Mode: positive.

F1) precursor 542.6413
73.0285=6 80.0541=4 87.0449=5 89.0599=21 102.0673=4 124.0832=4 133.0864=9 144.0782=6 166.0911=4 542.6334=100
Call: No formula scored well. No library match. Retention 12.4 min.

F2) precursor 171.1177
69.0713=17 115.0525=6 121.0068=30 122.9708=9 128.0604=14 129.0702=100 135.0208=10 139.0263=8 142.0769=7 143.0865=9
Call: Tentative composition C13H15+. This scan alone may not settle the call. Retention 12.4 min.
Annotated peaks: 129.0702 C10H9+ (loss of C3H6); 143.0865 C11H11+ (loss of C2H4)

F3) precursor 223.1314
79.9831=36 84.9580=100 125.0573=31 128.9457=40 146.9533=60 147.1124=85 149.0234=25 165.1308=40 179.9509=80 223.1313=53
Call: No formula scored well. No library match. Retention 12.3 min.

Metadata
Organism or sample type: Mus musculus
Acquired on: 6545 Q-TOF LC/MS
Study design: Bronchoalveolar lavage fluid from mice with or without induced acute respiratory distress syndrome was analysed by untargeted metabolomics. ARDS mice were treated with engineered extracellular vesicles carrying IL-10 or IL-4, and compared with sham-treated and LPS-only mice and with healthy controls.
Latitude and longitude as deposited: 40.00 N, 83.02 W
Health: ARDS (acute respiratory distress syndrome)
Material: bronchoalveolar lavage fluid
Treatment: sham
Extract: chloroform-methanol-water (1:3:1)
Dataset: Untargeted metabolomics of mice BALF (treatment of ARDS with EVs)
